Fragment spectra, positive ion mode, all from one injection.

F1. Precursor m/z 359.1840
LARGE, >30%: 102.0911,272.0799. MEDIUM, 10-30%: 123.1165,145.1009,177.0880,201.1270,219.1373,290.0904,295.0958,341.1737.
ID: Tentative composition C21H27O5+. Much of the strong signal is not assigned to this ion. Eluted at 3.9 min.

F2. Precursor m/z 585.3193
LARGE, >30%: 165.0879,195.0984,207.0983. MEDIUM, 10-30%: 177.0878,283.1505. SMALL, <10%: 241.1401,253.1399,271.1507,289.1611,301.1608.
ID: No confident formula. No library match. Eluted at 3.9 min.

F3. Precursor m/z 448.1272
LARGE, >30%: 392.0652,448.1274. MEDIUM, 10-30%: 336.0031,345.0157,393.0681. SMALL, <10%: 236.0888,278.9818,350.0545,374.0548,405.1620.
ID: Likely metal adduct ion. Eluted at 3.9 min.

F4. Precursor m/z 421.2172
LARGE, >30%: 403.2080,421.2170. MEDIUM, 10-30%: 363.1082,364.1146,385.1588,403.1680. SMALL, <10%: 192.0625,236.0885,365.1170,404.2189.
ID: C21H34NaO7+; most likely C21H34O7 as [M+Na]+. No structure assigned. Eluted at 3.9 min.

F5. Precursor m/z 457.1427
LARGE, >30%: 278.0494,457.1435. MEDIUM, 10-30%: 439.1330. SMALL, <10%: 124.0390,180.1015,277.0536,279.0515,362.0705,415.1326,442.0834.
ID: Precursor loses H2O to 439.1330. Fragments with one fitting formula: 124.0390 C6H6NO2+. Formula candidates: C19H25N2O11+ (score 0.31, explains 80%). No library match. Eluted at 3.9 min.

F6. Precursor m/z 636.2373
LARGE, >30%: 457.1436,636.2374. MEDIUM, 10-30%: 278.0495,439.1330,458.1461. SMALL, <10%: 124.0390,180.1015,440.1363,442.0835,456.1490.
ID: Fragments with one fitting formula: 124.0390 C6H6NO2+. Formula candidates: C29H38N3O13+ (score 0.12, explains 100%). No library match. Eluted at 4.0 min.

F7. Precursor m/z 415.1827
LARGE, >30%: 163.0235 [C5H7O6+],331.1618 [C16H24N2NaO4+ (loss of C4H4O2)],373.1721 [C18H26N2NaO5+ (loss of C2H2O)],415.1790 [precursor]. MEDIUM, 10-30%: 218.0782 [C10H13NNaO3+]. SMALL, <10%: 174.0522 [C8H9NNaO2+],203.0912 [C9H15O5+],220.0939 [C10H15NNaO3+],330.1539,374.1748.
ID: C20H28N2NaO6+; most likely C20H28N2O6 as [M+Na]+. No structure assigned. Another ion of the same compound would help confirm this. Eluted at 4.0 min.

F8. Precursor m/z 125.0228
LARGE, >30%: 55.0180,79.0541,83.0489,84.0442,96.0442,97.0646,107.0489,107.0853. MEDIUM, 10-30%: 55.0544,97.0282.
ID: The ion is C6H5O3+. This scan alone may not settle the call. Eluted at 4.0 min.

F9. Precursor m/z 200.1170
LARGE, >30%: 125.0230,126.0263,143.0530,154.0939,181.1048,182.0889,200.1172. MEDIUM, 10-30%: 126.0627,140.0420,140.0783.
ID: No confident formula. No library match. Eluted at 4.0 min.

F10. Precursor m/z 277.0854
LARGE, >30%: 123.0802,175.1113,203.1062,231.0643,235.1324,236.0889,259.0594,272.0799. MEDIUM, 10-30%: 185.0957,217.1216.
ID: Fragments with one fitting formula: 123.0802 C8H11O+. No confident formula. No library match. Eluted at 4.0 min.

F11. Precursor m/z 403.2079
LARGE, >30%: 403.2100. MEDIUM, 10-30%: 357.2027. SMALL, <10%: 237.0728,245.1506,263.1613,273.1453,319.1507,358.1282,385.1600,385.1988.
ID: Precursor loses H2O to 385.1988, CH2O2 to 357.2027. No confident formula. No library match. Eluted at 4.0 min.

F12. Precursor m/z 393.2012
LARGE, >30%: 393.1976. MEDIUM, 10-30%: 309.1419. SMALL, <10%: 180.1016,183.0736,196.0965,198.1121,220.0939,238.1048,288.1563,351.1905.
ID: Precursor loses C2H2O to 351.1905. No confident formula. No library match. Eluted at 4.1 min.

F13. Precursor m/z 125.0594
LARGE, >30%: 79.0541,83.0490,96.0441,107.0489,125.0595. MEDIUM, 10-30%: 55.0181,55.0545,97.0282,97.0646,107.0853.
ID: Precursor loses H2O to 107.0489, C2H4 to 97.0282, C2H2O to 83.0490, CH2O2 to 79.0541. Fragments with one fitting formula: 107.0489 C7H7O+, 97.0646 C6H9O+, 97.0282 C5H5O2+, 96.0441 C5H6NO+, 83.0490 C5H7O+, 79.0541 C6H7+, 55.0545 C4H7+, 55.0181 C3H3O+. No confident formula. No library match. Eluted at 4.1 min.

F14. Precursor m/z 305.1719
LARGE, >30%: 305.1714 [precursor]. MEDIUM, 10-30%: 113.0594 [C6H9O2+],261.1819 [C15H26NaO2+ (loss of CO2)]. SMALL, <10%: 69.0334 [C4H5O+],114.0628,145.1008 [C11H13+],147.1164 [C11H15+],230.0886,286.0784,287.1633.
ID: Tentative composition C16H26NaO4+. Eluted at 4.1 min.

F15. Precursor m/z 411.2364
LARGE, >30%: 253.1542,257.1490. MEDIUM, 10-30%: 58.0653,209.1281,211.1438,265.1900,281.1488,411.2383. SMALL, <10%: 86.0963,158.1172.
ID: The ion is C22H35O7+. This scan alone may not settle the call. Much of the strong signal is not assigned to this ion. Eluted at 4.1 min.

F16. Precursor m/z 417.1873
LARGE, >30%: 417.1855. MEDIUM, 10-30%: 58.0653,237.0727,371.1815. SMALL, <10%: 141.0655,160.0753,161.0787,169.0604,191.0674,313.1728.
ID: The ion is C21H30NaO7+. This scan alone may not settle the call. Eluted at 4.1 min.

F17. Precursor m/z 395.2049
LARGE, >30%: 197.0803 [C10H13O4+]. MEDIUM, 10-30%: 137.0594 [C8H9O2+],179.0697 [C10H11O3+],215.0908 [C10H15O5+]. SMALL, <10%: 95.0853,123.0437,151.0750 [C9H11O2+],161.0592 [C10H9O2+],198.0836,198.1119.
ID: Tentative composition C21H31O7+. Another ion of the same compound would help confirm this. Eluted at 4.1 min.

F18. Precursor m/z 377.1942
LARGE, >30%: 95.0853 [C7H11+],107.0852 [C8H11+],123.0437 [C7H7O2+],133.1008 [C10H13+],141.0542 [C7H9O3+],161.0592 [C10H9O2+],177.0887,179.0697 [C10H11O3+],207.0983,359.1837 [C21H27O5+ (loss of H2O)].
ID: Tentative composition C21H29O6+. Eluted at 4.1 min.

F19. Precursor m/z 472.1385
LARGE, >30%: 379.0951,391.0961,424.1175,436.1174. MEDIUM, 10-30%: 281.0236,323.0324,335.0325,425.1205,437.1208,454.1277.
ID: Precursor loses H2O to 454.1277, 2 H2O to 436.1174. No confident formula. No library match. Eluted at 4.2 min.

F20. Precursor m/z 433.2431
LARGE, >30%: 58.0653 [C3H8N+],160.0752 [C10H10NO+],214.1180 [C9H16N3O3+],238.1543 [C12H20N3O2+],415.2327 [C22H31N4O4+ (loss of H2O)]. MEDIUM, 10-30%: 169.0602 [C7H9N2O3+],171.1487 [C9H19N2O+],199.1436 [C10H19N2O2+],217.0965 [C12H13N2O2+],327.2018 [C15H27N4O4+].
ID: Tentatively CC(C)CC1NC(=O)C(C)N(C)C(=O)CNC(=O)C(C(O)c2ccccc2)N(C)C1=O or a related isomer (C22H32N4O5, [M+H]+). Likely class: Carboxylic acids and derivatives. Eluted at 4.2 min.
Ranked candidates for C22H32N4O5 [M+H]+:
0.66 CC(C)CC1NC(=O)C(C)N(C)C(=O)CNC(=O)C(C(O)c2ccccc2)N(C)C1=O
0.34 none of these

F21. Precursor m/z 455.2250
LARGE, >30%: 349.1834 [C15H26N4NaO4+],455.2250 [precursor]. MEDIUM, 10-30%: 313.1623 [C15H22N4NaO2+],331.1730 [C15H24N4NaO3+]. SMALL, <10%: 250.1516,292.1261,306.1415 [C13H21N3NaO4+],321.1887 [C14H26N4NaO3+],332.1761,350.1863.
ID: Tentatively CC(C)CC1NC(=O)C(C)N(C)C(=O)CNC(=O)C(C(O)c2ccccc2)N(C)C1=O or a related isomer (C22H32N4O5, [M+Na]+). Eluted at 4.2 min.
Ranked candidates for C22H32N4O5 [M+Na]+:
0.52 CC(C)CC1NC(=O)C(C)N(C)C(=O)CNC(=O)C(C(O)c2ccccc2)N(C)C1=O
0.48 none of these

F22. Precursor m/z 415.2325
LARGE, >30%: 58.0653 [C3H8N+],141.0655 [C6H9N2O2+],160.0752 [C10H10NO+],169.0603 [C7H9N2O3+],217.0966 [C12H13N2O2+],238.1543 [C12H20N3O2+],312.1697 [C18H22N3O2+],415.2334 [precursor]. MEDIUM, 10-30%: 171.1486 [C9H19N2O+],302.1491 [C16H20N3O3+].
ID: Tentatively Tentoxin, CC(C)CC1NC(=O)C(C)N(C)C(=O)CNC(=O)C(=Cc2ccccc2)N(C)C1=O or a related isomer (C22H30N4O4, [M+H]+). Likely class: Carboxylic acids and derivatives. Eluted at 4.2 min.
Ranked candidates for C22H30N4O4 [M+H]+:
0.67 Tentoxin, CC(C)CC1NC(=O)C(C)N(C)C(=O)CNC(=O)C(=Cc2ccccc2)N(C)C1=O
0.33 none of these

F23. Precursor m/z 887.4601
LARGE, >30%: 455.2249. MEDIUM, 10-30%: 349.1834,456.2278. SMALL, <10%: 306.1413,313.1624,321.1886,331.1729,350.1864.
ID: Tentatively CC(C)CC1NC(=O)C(C)N(C)C(=O)CNC(=O)C(C(O)c2ccccc2)N(C)C1=O or a related isomer (C22H32N4O5, [2M+Na]+). Likely class: Carboxylic acids and derivatives. Another ion of the same compound would help confirm this. Eluted at 4.2 min.

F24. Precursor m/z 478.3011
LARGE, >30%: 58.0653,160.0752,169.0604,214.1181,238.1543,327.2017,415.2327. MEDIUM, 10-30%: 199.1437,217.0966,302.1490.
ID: Fragments with one fitting formula: 169.0604 C7H9N2O3+, 58.0653 C3H8N+. Formula candidates: C24H40N5O5+ (score 0.24, explains 90%). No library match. Eluted at 4.2 min.

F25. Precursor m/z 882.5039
LARGE, >30%: 160.0752 [C10H10NO+],214.1180 [C9H16N3O3+],327.2017,415.2327,455.2249. MEDIUM, 10-30%: 169.0603 [C7H9N2O3+],199.1435 [C10H19N2O2+],238.1543 [C12H20N3O2+],416.2357,433.2429.
ID: C44H68N9O10+; most likely C22H32N4O5 as [2M+NH4]+. No structure assigned. Another ion of the same compound would help confirm this. Eluted at 4.2 min.

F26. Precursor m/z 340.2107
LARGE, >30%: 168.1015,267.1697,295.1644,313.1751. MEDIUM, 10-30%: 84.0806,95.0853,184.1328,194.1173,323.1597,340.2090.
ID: The ion is C18H30NO5+. This scan alone may not settle the call. Much of the strong signal is not assigned to this ion. Eluted at 4.2 min.

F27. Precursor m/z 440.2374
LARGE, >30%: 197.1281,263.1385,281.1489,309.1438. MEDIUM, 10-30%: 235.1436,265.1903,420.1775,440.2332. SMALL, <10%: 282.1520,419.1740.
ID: Formula candidates: C21H34N3O7+ (score 0.77, explains 81%). Top candidate: [M+H]+ of C21H33N3O7. Under C21H34N3O7+: fragment formulas: 309.1438 C15H21N2O5+, 281.1489 C14H21N2O4+, 265.1903 C15H25N2O2+, 263.1385 C14H19N2O3+, 235.1436 C13H19N2O2+, 197.1281 C10H17N2O2+. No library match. Eluted at 4.2 min.

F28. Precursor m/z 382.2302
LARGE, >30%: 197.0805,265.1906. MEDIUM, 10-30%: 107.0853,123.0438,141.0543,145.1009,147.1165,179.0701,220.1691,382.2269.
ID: Tentative composition C21H33O6+. The selected precursor is its M+1 isotope peak. Eluted at 4.2 min.

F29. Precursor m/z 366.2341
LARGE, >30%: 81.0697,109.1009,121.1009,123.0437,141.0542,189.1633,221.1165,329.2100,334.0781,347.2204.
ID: C21H33O5+; most likely C21H32O5 as [M+H]+. No structure assigned. The selected precursor is its M+1 isotope peak. Eluted at 4.2 min.

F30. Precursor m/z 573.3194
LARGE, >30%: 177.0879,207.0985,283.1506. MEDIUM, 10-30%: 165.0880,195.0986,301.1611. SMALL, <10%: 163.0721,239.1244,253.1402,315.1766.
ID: Tentative composition C36H45O6+. Another ion of the same compound would help confirm this. Much of the strong signal is not assigned to this ion. Eluted at 4.2 min.

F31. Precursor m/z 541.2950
LARGE, >30%: 177.0878 [C9H14NaO2+],207.0983 [C10H16NaO3+],283.1505 [C13H24NaO5+]. MEDIUM, 10-30%: 165.0879 [C8H14NaO2+],195.0984 [C9H16NaO3+],301.1607 [C13H26NaO6+]. SMALL, <10%: 178.0919,208.1017,253.1402 [C12H22NaO4+],269.1347.
ID: Tentative composition C26H46NaO10+. This scan alone may not settle the call. Eluted at 4.2 min.

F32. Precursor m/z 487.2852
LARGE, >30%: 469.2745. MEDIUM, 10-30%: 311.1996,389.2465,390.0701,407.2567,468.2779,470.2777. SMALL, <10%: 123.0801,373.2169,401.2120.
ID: Precursor loses H2O to 469.2745. Fragments with one fitting formula: 123.0801 C8H11O+. No confident formula. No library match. Eluted at 4.3 min.

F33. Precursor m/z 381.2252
LARGE, >30%: 109.1009 [C8H13+],123.0437 [C7H7O2+],179.0699 [C10H11O3+],197.0804 [C10H13O4+],223.1438,251.1386,265.1905,345.2050 [C21H29O4+ (loss of 2 H2O)],363.2152 [C21H31O5+ (loss of H2O)],381.2235 [precursor].
ID: C21H33O6+; most likely C21H32O6 as [M+H]+. No structure assigned. Eluted at 4.3 min.

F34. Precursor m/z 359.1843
LARGE, >30%: 145.1008 [C11H13+],173.1320 [C13H17+],201.1269 [C14H17O+],219.1372 [C14H19O2+],272.0798,295.1680 [C20H23O2+ (loss of CH2O2 + H2O)],313.1789 [C20H25O3+ (loss of CH2O2)],323.1632 [C21H23O3+ (loss of 2 H2O)],341.1735 [C21H25O4+ (loss of H2O)],359.1841 [precursor].
ID: The ion is C21H27O5+. Eluted at 4.3 min.

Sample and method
Organism or sample type: Alternaria
Mass spectrometer: Q Exactive
Run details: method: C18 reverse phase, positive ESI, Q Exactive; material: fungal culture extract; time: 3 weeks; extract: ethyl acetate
Title: Chemical and Genetic Fungal Diversity
Repository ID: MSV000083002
